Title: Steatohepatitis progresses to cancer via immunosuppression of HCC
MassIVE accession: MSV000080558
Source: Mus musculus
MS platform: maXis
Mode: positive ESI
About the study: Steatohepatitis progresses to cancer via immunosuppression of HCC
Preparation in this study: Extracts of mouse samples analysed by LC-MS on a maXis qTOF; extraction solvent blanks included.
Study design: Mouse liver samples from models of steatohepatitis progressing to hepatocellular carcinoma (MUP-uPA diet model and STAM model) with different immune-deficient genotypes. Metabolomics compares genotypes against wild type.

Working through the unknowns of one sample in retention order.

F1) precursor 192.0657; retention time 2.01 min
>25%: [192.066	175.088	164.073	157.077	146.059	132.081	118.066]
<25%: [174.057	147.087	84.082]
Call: Tentative composition C10H10NO3+.

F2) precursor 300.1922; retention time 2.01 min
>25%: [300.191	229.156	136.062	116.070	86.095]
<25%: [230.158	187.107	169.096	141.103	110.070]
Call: Likely formula C14H25N3O4 ([M+H]+, ion C14H26N3O4+). (p = 0.81).
Chance of each structure for C14H25N3O4 [M+H]+: 21% Ala-Pro-Ile, CCC(C)C(NC(=O)C1CCCN1C(=O)C(C)N)C(=O)O; 6% Ile-Ala-Pro, CCC(C)C(N)C(=O)NC(C)C(=O)N1CCCC1C(=O)O; 5% Ala-Ile-Pro, CCC(C)C(NC(=O)C(C)N)C(=O)N1CCCC1C(=O)O; 4% Leu-Ala-Pro, CC(C)CC(N)C(=O)NC(C)C(=O)N1CCCC1C(=O)O; 64% something else
Assigned peaks: 86.095 C5H12N+; 110.070 C5H8N3+ loss of C9H18O4; 116.070 C5H10NO2+ loss of C9H16N2O2; 141.103 C7H13N2O+ loss of C7H13NO3; 169.096 C8H13N2O2+ loss of C6H13NO2; 187.107 C8H15N2O3+ loss of C6H11NO; 229.156 C11H21N2O3+ loss of C3H5NO; 300.191 precursor

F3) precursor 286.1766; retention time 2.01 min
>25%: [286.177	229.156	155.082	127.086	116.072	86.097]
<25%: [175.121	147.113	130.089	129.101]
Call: Likely formula C13H23N3O4 ([M+H]+, ion C13H24N3O4+). (p = 0.83).
Chance of each structure for C13H23N3O4 [M+H]+: 14% CC(C)CC(N)C(=O)NCC(=O)N1CCCC1C(=O)O; 13% Ile-Gly-Pro, CCC(C)C(N)C(=O)NCC(=O)N1CCCC1C(=O)O; 8% Gly-Pro-Leu, CC(C)CC(NC(=O)C1CCCN1C(=O)CN)C(=O)O; 8% Gly-Pro-Ile, CCC(C)C(NC(=O)C1CCCN1C(=O)CN)C(=O)O; 57% something else
Assigned peaks: 86.097 C5H12N+; 116.072 C5H10NO2+ loss of C8H14N2O2; 127.086 C6H11N2O+ loss of C7H13NO3; 147.113 C6H15N2O2+ loss of C7H9NO2; 155.082 C7H11N2O2+ loss of C6H13NO2; 229.156 C11H21N2O3+ loss of C2H3NO; 286.177 precursor

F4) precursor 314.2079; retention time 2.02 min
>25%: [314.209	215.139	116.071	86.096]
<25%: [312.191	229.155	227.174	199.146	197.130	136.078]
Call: Tentative composition C15H28N3O4+. A better scan would help confirm this. (p = 0.65).
Assigned peaks: 86.096 C5H12N+; 116.071 C5H10NO2+ loss of C10H18N2O2; 197.130 C10H17N2O2+ loss of C5H11NO2; 199.146 C10H19N2O2+ loss of C5H9NO2; 215.139 C10H19N2O3+ loss of C5H9NO; 227.174 C12H23N2O2+ loss of C3H5NO2; 229.155 C11H21N2O3+ loss of C4H7NO; 314.209 precursor

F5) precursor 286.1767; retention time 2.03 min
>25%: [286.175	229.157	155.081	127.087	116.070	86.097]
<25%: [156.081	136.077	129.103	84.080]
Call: Likely formula C13H23N3O4 ([M+H]+, ion C13H24N3O4+). (p = 0.84).
Chance of each structure for C13H23N3O4 [M+H]+: 14% CC(C)CC(N)C(=O)NCC(=O)N1CCCC1C(=O)O; 12% Ile-Gly-Pro, CCC(C)C(N)C(=O)NCC(=O)N1CCCC1C(=O)O; 9% Gly-Leu-Pro, CC(C)CC(NC(=O)CN)C(=O)N1CCCC1C(=O)O; 65% something else
Assigned peaks: 84.080 C5H10N+; 86.097 C5H12N+; 116.070 C5H10NO2+ loss of C8H14N2O2; 127.087 C6H11N2O+ loss of C7H13NO3; 129.103 C6H13N2O+ loss of C7H11NO3; 136.077 C8H10NO+ loss of C5H14N2O3; 155.081 C7H11N2O2+ loss of C6H13NO2; 156.081 C11H10N+ loss of C2H14N2O4; 229.157 C11H21N2O3+ loss of C2H3NO; 286.175 precursor

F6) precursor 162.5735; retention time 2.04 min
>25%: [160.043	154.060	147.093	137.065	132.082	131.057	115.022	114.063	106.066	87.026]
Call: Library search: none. Formula: undetermined.

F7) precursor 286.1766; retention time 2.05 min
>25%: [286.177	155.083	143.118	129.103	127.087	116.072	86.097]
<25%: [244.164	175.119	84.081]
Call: Likely formula C13H23N3O4 ([M+H]+, ion C13H24N3O4+). (p = 0.83).
Chance of each structure for C13H23N3O4 [M+H]+: 24% CC(C)CC(N)C(=O)NCC(=O)N1CCCC1C(=O)O; 13% Ile-Gly-Pro, CCC(C)C(N)C(=O)NCC(=O)N1CCCC1C(=O)O; 4% Gly-Leu-Pro, CC(C)CC(NC(=O)CN)C(=O)N1CCCC1C(=O)O; 59% something else
Assigned peaks: 84.081 C5H10N+; 86.097 C5H12N+; 116.072 C5H10NO2+ loss of C8H14N2O2; 127.087 C6H11N2O+ loss of C7H13NO3; 129.103 C6H13N2O+ loss of C7H11NO3; 143.118 C7H15N2O+ loss of C6H9NO3; 155.083 C7H11N2O2+ loss of C6H13NO2; 244.164 C11H22N3O3+ loss of C2H2O; 286.177 precursor

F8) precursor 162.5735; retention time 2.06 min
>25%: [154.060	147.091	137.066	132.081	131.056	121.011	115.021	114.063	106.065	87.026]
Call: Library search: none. Formula: undetermined.

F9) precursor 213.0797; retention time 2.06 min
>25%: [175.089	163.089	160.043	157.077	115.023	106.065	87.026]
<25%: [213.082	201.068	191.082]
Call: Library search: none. Formula: undetermined.

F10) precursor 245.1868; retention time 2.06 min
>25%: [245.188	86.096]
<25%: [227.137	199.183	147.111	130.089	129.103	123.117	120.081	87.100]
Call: [M+H]+ of C12H24N2O3; a weak lead is Leucylleucine, CC(C)CC(N)C(=O)NC(CC(C)C)C(=O)O or something close to it. (p = 0.65).
Chance of each structure for C12H24N2O3 [M+H]+: 11% Leucylleucine, CC(C)CC(N)C(=O)NC(CC(C)C)C(=O)O; 6% Isoleucylisoleucine, CCC(C)C(N)C(=O)NC(C(=O)O)C(C)CC; 6% H-Leu-Ile-OH, CCC(C)C(NC(=O)C(N)CC(C)C)C(=O)O; 3% H-Ile-Leu-OH, CCC(C)C(N)C(=O)NC(CC(C)C)C(=O)O; 74% something else
Assigned peaks: 86.096 C5H12N+ loss of C7H13NO3; 120.081 C8H10N+ loss of C4H15NO3; 123.117 C9H15+ loss of C3H10N2O3; 129.103 C6H13N2O+ loss of C6H12O2; 147.111 C6H15N2O2+ loss of C6H10O; 245.188 precursor

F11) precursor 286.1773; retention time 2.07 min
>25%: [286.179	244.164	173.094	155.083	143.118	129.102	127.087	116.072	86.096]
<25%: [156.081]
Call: Likely formula C13H23N3O4 ([M+H]+, ion C13H24N3O4+). (p = 0.77).
Chance of each structure for C13H23N3O4 [M+H]+: 38% CC(C)CC(N)C(=O)NCC(=O)N1CCCC1C(=O)O; 13% Ile-Gly-Pro, CCC(C)C(N)C(=O)NCC(=O)N1CCCC1C(=O)O; 4% Gly-Leu-Pro, CC(C)CC(NC(=O)CN)C(=O)N1CCCC1C(=O)O; 45% something else
Assigned peaks: 86.096 C5H12N+; 116.072 C5H10NO2+ loss of C8H14N2O2; 127.087 C6H11N2O+ loss of C7H13NO3; 129.102 C6H13N2O+ loss of C7H11NO3; 143.118 C7H15N2O+ loss of C6H9NO3; 155.083 C7H11N2O2+ loss of C6H13NO2; 156.081 C11H10N+ loss of C2H14N2O4; 244.164 C11H22N3O3+ loss of C2H2O; 286.179 precursor

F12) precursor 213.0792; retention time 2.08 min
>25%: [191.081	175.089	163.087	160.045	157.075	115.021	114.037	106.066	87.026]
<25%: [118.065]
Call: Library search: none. Formula: undetermined. Low-mass fragments fit 118.065 C8H8N+, 106.066 C7H8N+.

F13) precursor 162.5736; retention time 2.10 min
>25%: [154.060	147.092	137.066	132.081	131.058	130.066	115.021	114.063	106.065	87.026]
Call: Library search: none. Formula: undetermined.

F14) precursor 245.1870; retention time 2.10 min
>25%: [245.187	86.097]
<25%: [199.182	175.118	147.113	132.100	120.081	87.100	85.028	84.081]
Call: [M+H]+ of C12H24N2O3; probably H-Ile-Leu-OH, CCC(C)C(N)C(=O)NC(CC(C)C)C(=O)O or a near isomer. (p = 0.79).
Chance of each structure for C12H24N2O3 [M+H]+: 30% Leucylleucine, CC(C)CC(N)C(=O)NC(CC(C)C)C(=O)O; 8% H-Leu-Ile-OH, CCC(C)C(NC(=O)C(N)CC(C)C)C(=O)O; 6% H-Ile-Leu-OH, CCC(C)C(N)C(=O)NC(CC(C)C)C(=O)O; 4% Isoleucylisoleucine, CCC(C)C(N)C(=O)NC(C(=O)O)C(C)CC; 52% something else
Assigned peaks: 86.097 C5H12N+ loss of C7H13NO3; 132.100 C6H14NO2+ loss of C6H11NO; 199.182 C11H23N2O+ loss of CH2O2; 245.187 precursor

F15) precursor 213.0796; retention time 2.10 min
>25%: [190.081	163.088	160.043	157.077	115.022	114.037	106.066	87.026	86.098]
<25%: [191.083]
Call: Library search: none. Formula: undetermined. Low-mass fragments fit 86.098 C5H12N+. Possible markers: 86.098 (leucine or isoleucine immonium).

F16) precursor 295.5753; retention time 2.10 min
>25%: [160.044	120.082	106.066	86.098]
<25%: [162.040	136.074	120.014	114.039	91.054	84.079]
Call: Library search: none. Formula: undetermined. Low-mass fragments fit 86.098 C5H12N+, 84.079 C5H10N+. Possible markers: 86.098 (leucine or isoleucine immonium).

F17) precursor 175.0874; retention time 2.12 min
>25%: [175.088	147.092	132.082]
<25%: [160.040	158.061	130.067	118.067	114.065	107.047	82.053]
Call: Likely formula C10H10N2O ([M+H]+, ion C10H11N2O+). A better scan would help confirm this. (p = 0.85).
Assigned peaks: 118.067 C8H8N+ loss of C2H3NO; 132.082 C9H10N+ loss of HNCO; 147.092 C9H11N2+ loss of CO; 158.061 C10H8NO+ loss of NH3; 175.088 precursor

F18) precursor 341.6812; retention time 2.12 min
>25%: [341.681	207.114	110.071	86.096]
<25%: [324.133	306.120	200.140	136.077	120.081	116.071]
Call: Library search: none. Formula: undetermined. Low-mass fragments fit 116.071 C5H10NO2+, 86.096 C5H12N+. Possible markers: 86.096 (leucine or isoleucine immonium).

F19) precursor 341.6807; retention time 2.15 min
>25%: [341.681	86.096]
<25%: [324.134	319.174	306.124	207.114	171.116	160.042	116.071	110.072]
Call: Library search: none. Formula: undetermined. Low-mass fragments fit 116.071 C5H10NO2+, 86.096 C5H12N+. Possible markers: 86.096 (leucine or isoleucine immonium).

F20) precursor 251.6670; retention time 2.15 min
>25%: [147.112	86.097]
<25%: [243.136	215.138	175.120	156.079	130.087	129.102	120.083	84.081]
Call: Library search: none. Formula: undetermined.

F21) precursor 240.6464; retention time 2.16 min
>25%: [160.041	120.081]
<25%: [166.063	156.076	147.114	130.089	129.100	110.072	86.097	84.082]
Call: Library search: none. Formula: undetermined.

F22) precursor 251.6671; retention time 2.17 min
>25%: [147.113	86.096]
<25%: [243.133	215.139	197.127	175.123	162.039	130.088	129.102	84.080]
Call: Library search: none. Formula: undetermined.

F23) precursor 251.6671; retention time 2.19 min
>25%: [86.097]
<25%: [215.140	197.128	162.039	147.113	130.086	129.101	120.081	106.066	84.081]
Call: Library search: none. Formula: undetermined.

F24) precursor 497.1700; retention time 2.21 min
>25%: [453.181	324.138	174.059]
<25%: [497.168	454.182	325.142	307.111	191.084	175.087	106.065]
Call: Likely formula C21H28N4O8S ([M+H]+, ion C21H29N4O8S+). (p = 0.83).
Chance of each structure for C21H28N4O8S [M+H]+: 15% CC1(C)SC(C(NC(=O)C(NC(=O)CCC(N)C(=O)O)c2ccccc2)C(=O)O)NC1C(=O)O (in silico); 85% something else
Assigned peaks: 106.065 C7H8N+; 174.059 C7H12NO2S+; 175.087 C10H11N2O+; 453.181 C20H29N4O6S+ loss of CO2; 497.168 precursor

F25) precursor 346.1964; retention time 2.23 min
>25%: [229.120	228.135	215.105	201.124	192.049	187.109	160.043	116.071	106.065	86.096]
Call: Tentative composition C15H28N3O6+. (p = 0.57).
Chance of each structure for C15H27N3O6 [M+H]+: 21% Leu-Asp-Val, CC(C)CC(N)C(=O)NC(CC(=O)O)C(=O)NC(C(=O)O)C(C)C; 8% Ile-Asp-Val, CCC(C)C(N)C(=O)NC(CC(=O)O)C(=O)NC(C(=O)O)C(C)C; 5% Asp-Leu-Val, CC(C)CC(NC(=O)C(N)CC(=O)O)C(=O)NC(C(=O)O)C(C)C; 4% Asp-Ile-Val, CCC(C)C(NC(=O)C(N)CC(=O)O)C(=O)NC(C(=O)O)C(C)C; 62% something else
Assigned peaks: 86.096 C5H12N+; 106.065 C7H8N+; 116.071 C5H10NO2+; 187.109 C8H15N2O3+ loss of C7H13NO3; 192.049 C6H10NO6+ loss of C9H18N2; 201.124 C9H17N2O3+ loss of C6H11NO3; 228.135 C10H18N3O3+ loss of C5H10O3; 229.120 C10H17N2O4+ loss of C5H11NO2

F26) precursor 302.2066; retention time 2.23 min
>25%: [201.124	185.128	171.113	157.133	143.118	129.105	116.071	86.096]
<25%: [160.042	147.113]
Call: Likely formula C14H27N3O4 ([M+H]+, ion C14H28N3O4+). (p = 0.88).
Chance of each structure for C14H27N3O4 [M+H]+: 6% Ala-Ile-Val, CCC(C)C(NC(=O)C(C)N)C(=O)NC(C(=O)O)C(C)C; 4% Ala-Leu-Val, CC(C)CC(NC(=O)C(C)N)C(=O)NC(C(=O)O)C(C)C; 90% something else
Assigned peaks: 86.096 C5H12N+; 116.071 C5H10NO2+ loss of C9H18N2O2; 143.118 C7H15N2O+ loss of C7H13NO3; 147.113 C6H15N2O2+ loss of C8H13NO2; 157.133 C8H17N2O+ loss of C6H11NO3; 171.113 C8H15N2O2+ loss of C6H13NO2; 185.128 C9H17N2O2+ loss of C5H11NO2; 201.124 C9H17N2O3+ loss of C5H11NO

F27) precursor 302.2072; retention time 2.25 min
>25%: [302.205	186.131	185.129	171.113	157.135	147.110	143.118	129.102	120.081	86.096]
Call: Likely formula C14H27N3O4 ([M+H]+, ion C14H28N3O4+). (p = 0.89).
Chance of each structure for C14H27N3O4 [M+H]+: 6% Ala-Ile-Val, CCC(C)C(NC(=O)C(C)N)C(=O)NC(C(=O)O)C(C)C; 4% Ala-Leu-Val, CC(C)CC(NC(=O)C(C)N)C(=O)NC(C(=O)O)C(C)C; 90% something else
Assigned peaks: 86.096 C5H12N+; 120.081 C8H10N+ loss of C6H18N2O4; 129.102 C6H13N2O+ loss of C8H15NO3; 143.118 C7H15N2O+ loss of C7H13NO3; 157.135 C8H17N2O+ loss of C6H11NO3; 171.113 C8H15N2O2+ loss of C6H13NO2; 185.129 C9H17N2O2+ loss of C5H11NO2; 302.205 precursor

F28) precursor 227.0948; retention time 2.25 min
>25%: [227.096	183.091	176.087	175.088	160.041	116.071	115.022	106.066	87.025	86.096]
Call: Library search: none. Formula: undetermined. Low-mass fragments fit 106.066 C7H8N+, 86.096 C5H12N+. Possible markers: 86.096 (leucine or isoleucine immonium).

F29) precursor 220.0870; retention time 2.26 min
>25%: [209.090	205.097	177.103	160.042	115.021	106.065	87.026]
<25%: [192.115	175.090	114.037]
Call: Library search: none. Formula: undetermined.

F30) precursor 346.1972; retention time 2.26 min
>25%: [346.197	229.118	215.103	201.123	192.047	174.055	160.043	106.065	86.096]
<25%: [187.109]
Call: Tentative composition C15H28N3O6+. A better scan would help confirm this. (p = 0.81).
Chance of each structure for C15H27N3O6 [M+H]+: 11% Leu-Asp-Val, CC(C)CC(N)C(=O)NC(CC(=O)O)C(=O)NC(C(=O)O)C(C)C; 6% Ile-Asp-Val, CCC(C)C(N)C(=O)NC(CC(=O)O)C(=O)NC(C(=O)O)C(C)C; 4% Asp-Ile-Val, CCC(C)C(NC(=O)C(N)CC(=O)O)C(=O)NC(C(=O)O)C(C)C; 4% Val-Asp-Ile, CCC(C)C(NC(=O)C(CC(=O)O)NC(=O)C(N)C(C)C)C(=O)O; 4% Asp-Leu-Val, CC(C)CC(NC(=O)C(N)CC(=O)O)C(=O)NC(C(=O)O)C(C)C; 71% something else
Assigned peaks: 86.096 C5H12N+; 106.065 C7H8N+; 174.055 C10H8NO2+ loss of C5H20N2O4; 187.109 C8H15N2O3+ loss of C7H13NO3; 201.123 C9H17N2O3+ loss of C6H11NO3; 215.103 C9H15N2O4+ loss of C6H13NO2; 229.118 C10H17N2O4+ loss of C5H11NO2

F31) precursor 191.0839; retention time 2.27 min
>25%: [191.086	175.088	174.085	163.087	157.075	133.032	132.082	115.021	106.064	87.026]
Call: Tentative composition C15H11+. Possibly formed in the source. Some main peaks are unassigned, so the spectrum may be mixed.

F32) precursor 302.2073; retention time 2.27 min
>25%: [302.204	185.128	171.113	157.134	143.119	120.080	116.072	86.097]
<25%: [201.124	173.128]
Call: Likely formula C14H27N3O4 ([M+H]+, ion C14H28N3O4+). (p = 0.90).
Chance of each structure for C14H27N3O4 [M+H]+: 6% Ala-Ile-Val, CCC(C)C(NC(=O)C(C)N)C(=O)NC(C(=O)O)C(C)C; 4% Ala-Leu-Val, CC(C)CC(NC(=O)C(C)N)C(=O)NC(C(=O)O)C(C)C; 90% something else
Assigned peaks: 86.097 C5H12N+; 116.072 C5H10NO2+ loss of C9H18N2O2; 120.080 C8H10N+ loss of C6H18N2O4; 143.119 C7H15N2O+ loss of C7H13NO3; 157.134 C8H17N2O+ loss of C6H11NO3; 171.113 C8H15N2O2+ loss of C6H13NO2; 173.128 C8H17N2O2+ loss of C6H11NO2; 185.128 C9H17N2O2+ loss of C5H11NO2; 201.124 C9H17N2O3+ loss of C5H11NO; 302.204 precursor

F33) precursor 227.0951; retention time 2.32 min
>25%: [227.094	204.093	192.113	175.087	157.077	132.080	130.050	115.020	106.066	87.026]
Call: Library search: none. Formula: undetermined.

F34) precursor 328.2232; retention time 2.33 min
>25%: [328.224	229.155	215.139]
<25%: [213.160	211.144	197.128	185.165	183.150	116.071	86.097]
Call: [M+H]+ of C16H29N3O4; a weak lead is Ile-Pro-Val, CCC(C)C(N)C(=O)N1CCCC1C(=O)NC(C(=O)O)C(C)C or something close to it. (p = 0.51).
Chance of each structure for C16H29N3O4 [M+H]+: 14% Ile-Pro-Val, CCC(C)C(N)C(=O)N1CCCC1C(=O)NC(C(=O)O)C(C)C; 6% Leu-Pro-Val, CC(C)CC(N)C(=O)N1CCCC1C(=O)NC(C(=O)O)C(C)C; 3% Leu-Val-Pro, CC(C)CC(N)C(=O)NC(C(=O)N1CCCC1C(=O)O)C(C)C; 77% something else
Assigned peaks: 86.097 C5H12N+; 116.071 C5H10NO2+; 183.150 C10H19N2O+ loss of C6H11NO3; 185.165 C10H21N2O+ loss of C6H9NO3; 197.128 C10H17N2O2+ loss of C6H13NO2; 211.144 C11H19N2O2+ loss of C5H11NO2; 213.160 C11H21N2O2+ loss of C5H9NO2; 215.139 C10H19N2O3+ loss of C6H11NO; 229.155 C11H21N2O3+ loss of C5H9NO; 328.224 precursor
